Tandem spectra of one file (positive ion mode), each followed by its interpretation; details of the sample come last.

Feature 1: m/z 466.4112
239.1494 <999> (C10H23O6+)
133.0861 <921>
123.0806 <222>
177.1124 <189>
123.0421 <172>
101.0598 <101> (C5H9O2+)
113.0599 <98> (C6H9O2+)
121.1013 <84> (C9H13+)
134.0895 <79>
195.1231 <77> (C8H19O5+)
237.1102 <73>
115.0755 <68> (C6H11O2+)
209.0789 <60>
151.0968 <60> (C6H15O4+)
181.0839 <55>
283.1754 <54>
137.0964 <52> (C9H13O+)
139.0756 <52> (C8H11O2+)
109.0649 <49> (C7H9O+)
130.0866 <49>
137.0575 <47>
240.1523 <45>
Result: Tentative composition C25H56NO6+. Confidence 0.57. RT = 8.1 min.
Candidates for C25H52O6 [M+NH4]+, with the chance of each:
0.22 CCCCCCCCCCCCCCCOCCOCCOCCOCCOCCO
0.03 CCCCCCCCCCCCCC(C)OCCOCCOCCOCCOCCO (in silico)
0.75 something else

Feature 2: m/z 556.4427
133.0861 <999> (C6H13O3+)
177.1124 <302> (C8H17O4+)
371.2281 <197> (C16H35O9+)
283.1751 <50> (C12H27O7+)
123.0419 <47>
327.2018 <45> (C14H31O8+)
134.0895 <37>
113.0599 <30>
123.0806 <30>
131.0705 <28>
221.1386 <28>
130.0864 <26>
239.1494 <22>
181.0840 <22>
137.0576 <21>
121.1013 <21>
175.0968 <19>
195.1234 <17>
295.1528 <16>
109.1014 <15>
123.1171 <15>
101.0599 <15>
Result: [M+NH4]+ of C28H58O9; a weak lead is Octaethylene glycol monododecyl ether, CCCCCCCCCCCCOCCOCCOCCOCCOCCOCCOCCOCCO or something close to it. Class: Organooxygen compounds. Confidence 0.67. RT = 7.8 min.
Candidates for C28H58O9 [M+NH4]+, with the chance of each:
0.67 Octaethylene glycol monododecyl ether, CCCCCCCCCCCCOCCOCCOCCOCCOCCOCCOCCOCCO
0.33 something else

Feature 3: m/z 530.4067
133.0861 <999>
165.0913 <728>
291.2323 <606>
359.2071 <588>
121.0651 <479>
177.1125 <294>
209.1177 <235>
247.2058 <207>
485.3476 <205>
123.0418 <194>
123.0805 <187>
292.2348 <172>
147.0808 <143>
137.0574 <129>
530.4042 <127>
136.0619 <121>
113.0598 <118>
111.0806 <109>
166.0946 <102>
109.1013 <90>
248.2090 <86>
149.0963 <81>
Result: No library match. No formula scored well. Precursor loses C2H7N to 485.3476. Fragments with one fitting formula: 149.0963 C10H13O+, 133.0861 C6H13O3+, 121.0651 C8H9O+, 113.0598 C6H9O2+, 111.0806 C7H11O+, 109.1013 C8H13+. Possible markers: 133.0861 (polyethylene glycol unit). RT = 7.7 min

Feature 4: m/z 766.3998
766.4009 <999> (precursor)
428.1437 <412>
361.2470 <89>
242.0427 <69>
181.0950 <54> (C7H14N2NaO2+)
429.1469 <51>
706.3791 <28> (C36H53N5NaO8+ (C2H4O2 lost))
123.0805 <20>
109.0649 <12>
133.0861 <10>
123.0418 <10>
115.0754 <9>
748.3906 <9>
113.0599 <9>
343.2362 <9>
137.0964 <9>
111.0806 <9>
362.2503 <9>
351.0970 <8>
639.3399 <6>
195.1001 <6>
141.0915 <6>
Result: [M+Na]+ of C38H57N5O10; a weak lead is CCCCCCCCCC(OC(=O)C(CCCCN(O)C(=O)CC)NC(=O)c1coc(-c2ccccc2O)n1)C(C)C(=O)NC1CCCCN(O)C1=O or something close to it. Confidence 0.50. RT = 7.6 min.
Candidates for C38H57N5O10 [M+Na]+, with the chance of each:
0.34 CCCCCCCCCC(OC(=O)C(CCCCN(O)C(=O)CC)NC(=O)c1coc(-c2ccccc2O)n1)C(C)C(=O)NC1CCCCN(O)C1=O
0.19 Nocobactin NA 10152B, CCCCCCCCCC(OC(=O)C(CCCCN(O)C(C)=O)NC(=O)c1nc(-c2ccccc2O)oc1C)C(C)C(=O)NC1CCCCN(O)C1=O
0.04 CCCCCCCCCC(OC(=O)C(CCCCN(O)C(C)=O)NC(=O)C1=C(C)OC(=C2C=CC=CC2=O)N1)C(C)C(=O)NC1CCCCN(O)C1=O
0.43 something else

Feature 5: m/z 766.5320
133.0861 <999> (C6H13O3+)
291.2322 <558> (C19H31O2+)
247.2060 <304> (C17H27O+)
428.1436 <225>
177.1124 <201> (C8H17O4+)
165.0913 <147> (C10H13O2+)
131.0704 <141> (C6H11O3+)
147.0806 <107> (C10H11O+)
121.0650 <104> (C8H9O+)
457.0789 <71>
292.2352 <71>
273.2214 <69> (C19H29O+)
175.0969 <69> (C8H15O4+)
123.0806 <69>
289.2531 <68> (C20H33O+)
191.1069 <60> (C12H15O2+)
209.1176 <56> (C12H17O3+)
149.0962 <52> (C10H13O+)
211.1332 <48> (C12H19O3+)
193.1226 <46> (C12H17O2+)
429.1467 <42>
242.0426 <42>
Result: [M+NH4]+ of C39H72O13; a weak lead is CCCCCCCCCc1ccc(OCCOCCOCCOCCOCCOCCOCCOCCOCCOCCOCCOCCO)cc1 or something close to it. Confidence 0.52. RT = 7.6 min.
Candidates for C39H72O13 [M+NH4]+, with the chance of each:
0.36 CCCCCCCCCc1ccc(OCCOCCOCCOCCOCCOCCOCCOCCOCCOCCOCCOCCO)cc1
0.04 CCC(C)CCC(CC)c1ccc(OCCOCCOCCOCCOCCOCCOCCOCCOCCOCCOCCOCCO)cc1
0.03 CCCCCCC(C)(C)c1ccc(OCCOCCOCCOCCOCCOCCOCCOCCOCCOCCOCCOCCO)cc1
0.57 something else

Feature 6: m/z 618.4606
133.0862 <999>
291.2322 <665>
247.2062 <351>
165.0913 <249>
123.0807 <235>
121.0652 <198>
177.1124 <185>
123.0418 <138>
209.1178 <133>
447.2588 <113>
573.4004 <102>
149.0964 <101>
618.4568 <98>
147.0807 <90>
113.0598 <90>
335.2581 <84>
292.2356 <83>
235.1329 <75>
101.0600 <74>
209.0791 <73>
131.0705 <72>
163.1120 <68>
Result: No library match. No formula scored well. Fragments with one fitting formula: 163.1120 C11H15O+, 149.0964 C10H13O+, 133.0862 C6H13O3+, 131.0705 C6H11O3+, 121.0652 C8H9O+, 113.0598 C6H9O2+, 101.0600 C5H9O2+. Possible markers: 133.0862 (polyethylene glycol unit). RT = 7.7 min

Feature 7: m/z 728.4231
129.1024 <999> (C6H13N2O+)
323.2698 <622> (C19H35N2O2+)
100.0759 <358> (C5H10NO+)
142.0865 <323> (C7H12NO2+)
155.0818 <246> (C7H11N2O2+)
346.1404 <235> (C17H20N3O5+)
305.2592 <176> (C19H33N2O+)
406.1617 <146> (C19H24N3O7+)
219.0768 <125> (C11H11N2O3+)
324.2732 <77>
195.1747 <69> (C13H23O+)
341.2804 <69> (C19H37N2O3+)
388.1511 <56> (C19H22N3O6+)
365.3170 <52> (C22H41N2O2+)
220.0608 <50>
364.1512 <50> (C17H22N3O6+)
261.0872 <33>
348.1192 <31>
130.1057 <30>
145.0974 <29>
185.1287 <28>
347.1435 <26>
Result: Ion C38H58N5O9+, likely [M+H]+ of C38H57N5O9; structure open. Confidence 0.75. RT = 7.7 min

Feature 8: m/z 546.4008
133.0861 <999>
291.2323 <605> (C19H31O2+)
165.0914 <405> (C10H13O2+)
247.2061 <331> (C17H27O+)
121.0650 <266> (C8H9O+)
177.1124 <246>
209.1176 <238> (C12H17O3+)
403.2334 <160> (C20H35O8+)
147.0806 <90> (C10H11O+)
292.2356 <71>
335.2585 <69>
529.3743 <63> (C29H53O8+ (NH3 lost))
191.1069 <60> (C12H15O2+)
315.1810 <58> (C16H27O6+)
359.2074 <48> (C18H31O7+)
131.0706 <48> (C6H11O3+)
273.2218 <45> (C19H29O+)
211.1331 <45> (C12H19O3+)
163.1120 <41> (C11H15O+)
221.1387 <41>
167.1069 <35>
248.2095 <35>
Result: [M+NH4]+ of C29H52O8; a weak lead is CCCCCCCCCc1ccc(OCCOCCOCCOCCOCCOCCOCCO)cc1 or something close to it. Confidence 0.51. RT = 7.7 min.
Candidates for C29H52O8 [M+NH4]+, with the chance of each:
0.21 CCCCCCCCCc1ccc(OCCOCCOCCOCCOCCOCCOCCO)cc1
0.17 CCCCCCC(C)(C)c1ccc(OCCOCCOCCOCCOCCOCCOCCO)cc1
0.62 something else

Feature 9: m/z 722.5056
133.0861 <999> (C6H13O3+)
291.2323 <493> (C19H31O2+)
247.2059 <337> (C17H27O+)
177.1125 <275> (C8H17O4+)
131.0705 <174> (C6H11O3+)
165.0912 <163> (C10H13O2+)
121.0650 <118> (C8H9O+)
147.0807 <91> (C10H11O+)
123.0807 <75>
292.2356 <73>
273.2213 <67> (C19H29O+)
209.1175 <56> (C12H17O3+)
113.0598 <54> (C6H9O2+)
191.1068 <51> (C12H15O2+)
175.0967 <50> (C8H15O4+)
335.2586 <49> (C21H35O3+)
149.0964 <48> (C10H13O+)
130.0865 <43>
317.2478 <41> (C21H33O2+)
163.1121 <38>
221.1387 <36>
289.2528 <36>
Result: [M+NH4]+ of C37H68O12; a weak lead is CCCCCCCCCc1ccc(OCCOCCOCCOCCOCCOCCOCCOCCOCCOCCOCCO)cc1 or something close to it. Class: Phenol ethers. Confidence 0.53. RT = 7.6 min.
Candidates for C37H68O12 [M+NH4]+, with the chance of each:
0.39 CCCCCCCCCc1ccc(OCCOCCOCCOCCOCCOCCOCCOCCOCCOCCOCCO)cc1
0.05 CCCCCCC(C)(C)c1ccc(OCCOCCOCCOCCOCCOCCOCCOCCOCCOCCOCCO)cc1
0.05 CCC(C)CCC(CC)c1ccc(OCCOCCOCCOCCOCCOCCOCCOCCOCCOCCOCCO)cc1
0.04 CCCCCC(C)(CC)c1ccc(OCCOCCOCCOCCOCCOCCOCCOCCOCCOCCOCCO)cc1
0.47 something else

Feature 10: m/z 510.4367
133.0862 <999>
283.1757 <905> (C12H27O7+)
177.1124 <363>
123.0804 <173>
123.0421 <150>
209.0788 <141>
239.1492 <96> (C10H23O6+)
134.0893 <88>
109.1012 <75> (C8H13+)
113.0598 <70> (C6H9O2+)
101.0600 <69> (C5H9O2+)
109.0648 <56> (C7H9O+)
125.0600 <48> (C7H9O2+)
137.0965 <46> (C9H13O+)
193.0833 <45>
124.0844 <44>
191.1801 <42> (C14H23+)
323.1478 <41>
131.0704 <41> (C6H11O3+)
284.1798 <39>
237.1104 <38>
351.1774 <37>
Result: Ion C27H60NO7+, likely [M+NH4]+ of C27H56O7; structure open. Confidence 0.89. RT = 8.1 min.
Candidates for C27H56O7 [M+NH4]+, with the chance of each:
0.33 CCCCCCCCCCCCCCCOCCOCCOCCOCCOCCOCCO
0.06 CCCCCCCCCCCCCC(C)OCCOCCOCCOCCOCCOCCO (in silico)
0.61 something else

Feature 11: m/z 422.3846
195.1231 <999> (C8H19O5+)
133.0862 <486>
177.1127 <85>
239.1497 <81>
123.0418 <69>
151.0967 <59> (C6H15O4+)
109.1015 <51> (C8H13+)
123.0806 <49>
115.0756 <46> (C6H11O2+)
209.0791 <36>
113.0600 <36>
196.1267 <35>
237.1105 <33>
141.0915 <29>
381.1896 <29>
193.0841 <27>
109.0649 <27>
251.0891 <26>
101.0599 <26>
293.1359 <24>
163.0728 <23>
111.0806 <23>
Result: Ion C23H52NO5+, likely [M+NH4]+ of C23H48O5; structure open. Confidence 0.83. RT = 8.1 min.
Candidates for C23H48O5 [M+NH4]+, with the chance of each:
0.48 2-[2-[2-(2-pentadecoxyethoxy)ethoxy]ethoxy]ethanol, CCCCCCCCCCCCCCCOCCOCCOCCOCCO
0.52 something else

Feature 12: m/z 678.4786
133.0861 <999> (C6H13O3+)
291.2323 <629> (C19H31O2+)
247.2061 <305> (C17H27O+)
537.4882 <249> (C34H65O4+)
177.1125 <238> (C8H17O4+)
165.0914 <180> (C10H13O2+)
131.0705 <131> (C6H11O3+)
121.0650 <97> (C8H9O+)
147.0807 <95> (C10H11O+)
209.1175 <73> (C12H17O3+)
175.0970 <68> (C8H15O4+)
292.2355 <67>
273.2217 <65> (C19H29O+)
149.0965 <63> (C10H13O+)
123.0806 <62>
191.1069 <57> (C12H15O2+)
335.2588 <48> (C21H35O3+)
130.0865 <47>
163.1119 <45> (C11H15O+)
211.1330 <43> (C12H19O3+)
123.0417 <40>
538.4905 <39>
Result: [M+NH4]+ of C35H64O11; a weak lead is CCCCCCCCCc1ccc(OCCOCCOCCOCCOCCOCCOCCOCCOCCOCCO)cc1 or something close to it. Confidence 0.52. RT = 7.6 min.
Candidates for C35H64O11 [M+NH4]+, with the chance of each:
0.20 CCCCCCCCCc1ccc(OCCOCCOCCOCCOCCOCCOCCOCCOCCOCCO)cc1
0.03 CCCCCC(C)(CC)c1ccc(OCCOCCOCCOCCOCCOCCOCCOCCOCCOCCO)cc1
0.77 something else

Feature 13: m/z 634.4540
133.0861 <999> (C6H13O3+)
291.2323 <668> (C19H31O2+)
247.2062 <282> (C17H27O+)
177.1125 <225> (C8H17O4+)
165.0913 <213> (C10H13O2+)
121.0650 <149> (C8H9O+)
131.0704 <122> (C6H11O3+)
209.1176 <107> (C12H17O3+)
147.0807 <82> (C10H11O+)
292.2358 <74>
335.2584 <70> (C21H35O3+)
273.2217 <67> (C19H29O+)
149.0964 <60> (C10H13O+)
123.0806 <60>
191.1069 <57> (C12H15O2+)
134.0894 <48>
193.1225 <47> (C12H17O2+)
175.0966 <45> (C8H15O4+)
248.2092 <43>
235.1329 <41> (C14H19O3+)
221.1387 <41> (C10H21O5+)
211.1329 <37>
Result: [M+NH4]+ of C33H60O10; best candidate, uncertain: Nonoxynol-9, CCCCCCCCCc1ccc(OCCOCCOCCOCCOCCOCCOCCOCCOCCO)cc1. Confidence 0.65. RT = 7.7 min.
Candidates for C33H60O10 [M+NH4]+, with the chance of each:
0.65 Nonoxynol-9, CCCCCCCCCc1ccc(OCCOCCOCCOCCOCCOCCOCCOCCOCCO)cc1
0.06 CCC(C)CC(C)(CC)c1ccc(OCCOCCOCCOCCOCCOCCOCCOCCOCCO)cc1
0.05 CCC(C)CCC(CC)c1ccc(OCCOCCOCCOCCOCCOCCOCCOCCOCCO)cc1
0.04 CCCCCCC(C)(C)c1ccc(OCCOCCOCCOCCOCCOCCOCCOCCOCCO)cc1
0.20 something else

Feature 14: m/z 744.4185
145.0974 <999> (C6H13N2O2+)
100.0759 <907> (C5H10NO+)
381.3120 <615> (C22H41N2O3+)
171.0767 <539> (C7H11N2O3+)
142.0865 <531> (C7H12NO2+)
339.2649 <478> (C19H35N2O3+)
348.1196 <387> (C16H18N3O6+)
346.1405 <383> (C17H20N3O5+)
364.1508 <265> (C17H22N3O6+)
365.1461 <223>
406.1617 <204> (C19H24N3O7+)
304.1298 <202> (C15H18N3O4+)
219.0767 <172> (C11H11N2O3+)
322.1401 <114> (C15H20N3O5+)
388.1507 <91> (C19H22N3O6+)
340.2678 <82>
128.0708 <80> (C6H10NO2+)
261.0870 <72> (C13H13N2O4+)
220.0608 <68>
155.0819 <67> (C7H11N2O2+)
123.0418 <64>
237.2217 <53> (C16H29O+)
Result: [M+H]+ of C38H57N5O10; a weak lead is Nocobactin NA 10152B, CCCCCCCCCC(OC(=O)C(CCCCN(O)C(C)=O)NC(=O)c1nc(-c2ccccc2O)oc1C)C(C)C(=O)NC1CCCCN(O)C1=O or something close to it. Class: Carboxylic acids and derivatives. Confidence 0.51. RT = 7.6 min.
Candidates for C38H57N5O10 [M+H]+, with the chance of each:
0.36 Nocobactin NA 10152B, CCCCCCCCCC(OC(=O)C(CCCCN(O)C(C)=O)NC(=O)c1nc(-c2ccccc2O)oc1C)C(C)C(=O)NC1CCCCN(O)C1=O
0.64 something else

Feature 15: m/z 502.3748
133.0861 <999>
165.0913 <697> (C10H13O2+)
291.2323 <608>
359.2071 <489> (C18H31O7+)
121.0650 <382> (C8H9O+)
209.1175 <291> (C12H17O3+)
177.1124 <279>
247.2061 <271> (C17H27O+)
147.0806 <93> (C10H11O+)
485.3485 <91> (C27H49O7+ (NH3 lost))
271.1545 <89> (C14H23O5+)
292.2357 <83>
315.1804 <67> (C16H27O6+)
360.2106 <66>
335.2589 <46>
134.0893 <45>
191.1070 <45> (C12H15O2+)
149.0964 <41> (C10H13O+)
166.0946 <38>
163.1120 <35>
123.0806 <34>
167.1070 <31>
Result: [M+NH4]+ of C27H48O7; a weak lead is CCCCCCCCCc1ccc(OCCOCCOCCOCCOCCOCCO)cc1 or something close to it. Class: Benzene and substituted derivatives. Confidence 0.51. RT = 7.7 min.
Candidates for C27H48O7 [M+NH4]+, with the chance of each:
0.37 CCCCCCCCCc1ccc(OCCOCCOCCOCCOCCOCCO)cc1
0.29 CCCCCCC(C)(C)c1ccc(OCCOCCOCCOCCOCCOCCO)cc1
0.04 CCC(C)CCC(CC)c1ccc(OCCOCCOCCOCCOCCOCCO)cc1
0.30 something else

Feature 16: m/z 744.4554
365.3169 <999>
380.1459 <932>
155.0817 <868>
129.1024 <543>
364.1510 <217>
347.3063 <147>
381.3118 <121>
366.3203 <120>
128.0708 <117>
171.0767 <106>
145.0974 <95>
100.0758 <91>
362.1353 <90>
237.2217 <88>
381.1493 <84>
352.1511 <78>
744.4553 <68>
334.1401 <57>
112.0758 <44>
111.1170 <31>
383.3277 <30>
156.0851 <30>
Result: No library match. No formula scored well. Fragments with one fitting formula: 155.0817 C7H11N2O2+, 145.0974 C6H13N2O2+, 129.1024 C6H13N2O+, 128.0708 C6H10NO2+, 100.0758 C5H10NO+. RT = 7.9 min

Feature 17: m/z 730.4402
380.1460 <999> (C17H22N3O7+)
129.1024 <977> (C6H13N2O+)
351.3011 <748> (C21H39N2O2+)
155.0818 <558> (C7H11N2O2+)
128.0707 <162> (C6H10NO2+)
100.0760 <156> (C5H10NO+)
333.2915 <152> (C21H37N2O+)
364.1508 <148> (C17H22N3O6+)
223.2061 <140> (C15H27O+)
352.1519 <119>
362.1358 <111> (C17H20N3O6+)
123.0417 <97>
730.4386 <97> (precursor)
365.3167 <90> (C22H41N2O2+)
352.3044 <86>
381.1487 <85>
687.4586 <83>
123.0806 <77>
334.1397 <75> (C16H20N3O5+)
145.0973 <65> (C6H13N2O2+)
181.0837 <59>
369.3110 <56> (C21H41N2O3+)
Result: Ion C38H60N5O9+, likely [M+H]+ of C38H59N5O9; structure open. Confidence 0.79. RT = 7.7 min

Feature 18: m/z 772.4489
100.0759 <999> (C5H10NO+)
145.0974 <719> (C6H13N2O2+)
142.0865 <652> (C7H12NO2+)
367.2963 <526> (C21H39N2O3+)
346.1406 <419> (C17H20N3O5+)
406.1616 <292> (C19H24N3O7+)
171.0768 <240> (C7H11N2O3+)
219.0769 <226> (C11H11N2O3+)
220.0609 <135>
364.1507 <117> (C17H22N3O6+)
388.1509 <98> (C19H22N3O6+)
223.2061 <89> (C15H27O+)
368.2996 <76>
261.0870 <75> (C13H13N2O4+)
123.0805 <63>
347.1441 <58>
123.0417 <52>
146.1007 <47>
385.3065 <37>
205.1955 <32>
209.0786 <32>
407.1646 <32>
Result: Tentative composition C40H62N5O10+. Class: Carboxylic acids and derivatives. Confidence 0.83. RT = 8.0 min

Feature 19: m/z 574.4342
133.0862 <999>
291.2323 <597> (C19H31O2+)
165.0914 <371> (C10H13O2+)
247.2061 <326> (C17H27O+)
177.1125 <268>
121.0651 <245> (C8H9O+)
209.1177 <243> (C12H17O3+)
403.2331 <190> (C20H35O8+)
123.0805 <158>
574.4306 <152> (precursor)
292.2363 <150>
529.3735 <124> (C29H53O8+ (C2H7N lost))
248.2093 <99>
147.0807 <83> (C10H11O+)
315.1809 <80> (C16H27O6+)
123.0417 <78>
335.2585 <64>
131.0705 <64> (C6H11O3+)
109.0651 <62> (C7H9O+)
109.1015 <56> (C8H13+)
134.0896 <50>
273.2215 <49> (C19H29O+)
Result: Tentative composition C31H60NO8+. The call may need more than this one scan. Confidence 0.67. RT = 7.7 min

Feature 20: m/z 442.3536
121.0651 <999> (C8H9O+)
165.0914 <853> (C10H13O2+)
133.0862 <800>
271.1545 <784> (C14H23O5+)
209.1175 <428> (C12H17O3+)
433.0580 <400>
123.0418 <298>
123.0805 <265>
147.0806 <192> (C10H11O+)
291.2318 <192>
247.2063 <185>
109.1015 <185> (C8H13+)
315.1815 <184>
113.0600 <173> (C6H9O2+)
283.1154 <156>
166.0946 <143>
177.1124 <129>
389.3059 <123> (C25H41O3+ (2 H2O + NH3 lost))
137.0964 <120> (C9H13O+)
387.0525 <119>
137.0576 <113>
111.0806 <112> (C7H11O+)
Result: Ion C25H48NO5+, likely [M+NH4]+ of C25H44O5; structure open. Confidence 0.76. RT = 7.7 min

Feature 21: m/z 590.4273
133.0861 <999>
291.2324 <742> (C19H31O2+)
247.2060 <333> (C17H27O+)
165.0914 <294> (C10H13O2+)
177.1125 <282>
121.0650 <202> (C8H9O+)
209.1175 <186> (C12H17O3+)
147.0807 <116> (C10H11O+)
131.0706 <81> (C6H11O3+)
335.2589 <69>
191.1068 <65> (C12H15O2+)
292.2352 <61>
447.2603 <56> (C22H39O9+)
221.1388 <54>
273.2214 <52> (C19H29O+)
123.0807 <50>
163.1122 <45> (C11H15O+)
113.0598 <44> (C6H9O2+)
211.1332 <42> (C12H19O3+)
193.1223 <41> (C12H17O2+)
123.0419 <40>
130.0865 <37>
Result: [M+NH4]+ of C31H56O9; a weak lead is CCCCCCCCCc1ccc(OCCOCCOCCOCCOCCOCCOCCOCCO)cc1 or something close to it. Confidence 0.52. RT = 7.7 min.
Candidates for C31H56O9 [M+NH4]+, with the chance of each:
0.32 CCCCCCCCCc1ccc(OCCOCCOCCOCCOCCOCCOCCOCCO)cc1
0.06 CCCCCCC(C)(C)c1ccc(OCCOCCOCCOCCOCCOCCOCCOCCO)cc1
0.04 CCC(C)CCC(CC)c1ccc(OCCOCCOCCOCCOCCOCCOCCOCCO)cc1
0.04 CCCCC(CCCC)c1ccc(OCCOCCOCCOCCOCCOCCOCCOCCO)cc1
0.03 CCCCCC(C)(CC)c1ccc(OCCOCCOCCOCCOCCOCCOCCOCCO)cc1
0.51 something else

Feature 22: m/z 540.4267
340.3217 <999> (C21H42NO2+)
540.4264 <334> (precursor)
123.1170 <201> (C9H15+)
341.3251 <138>
283.2636 <125> (C18H35O2+)
366.3372 <37>
300.2902 <36>
102.0915 <23>
123.0417 <19>
123.0806 <19>
284.2669 <14>
113.0598 <13>
124.1204 <13>
Result: Ion C31H58NO6+, likely [M+H]+ of C31H57NO6; structure open. Confidence 0.81. RT = 7.6 min.
Candidates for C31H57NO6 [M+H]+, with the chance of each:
0.23 CCCCCCCCCCCCCCCC(=O)OCCN1C(C)(C)CC(OC(=O)CCC(=O)O)CC1(C)C (in silico)
0.77 something else

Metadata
Source: Streptomyces sp.
MS platform: Q Exactive
Preparation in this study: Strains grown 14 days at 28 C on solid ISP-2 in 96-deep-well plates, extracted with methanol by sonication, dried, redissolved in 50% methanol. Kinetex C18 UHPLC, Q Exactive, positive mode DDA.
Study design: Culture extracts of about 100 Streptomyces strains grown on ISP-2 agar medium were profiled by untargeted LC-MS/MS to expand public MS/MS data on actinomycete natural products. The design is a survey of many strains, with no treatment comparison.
Extract: methanol
Time: 14 days
Medium: ISP-2 agar
Method: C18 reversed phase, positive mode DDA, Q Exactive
Material: culture extract
Title: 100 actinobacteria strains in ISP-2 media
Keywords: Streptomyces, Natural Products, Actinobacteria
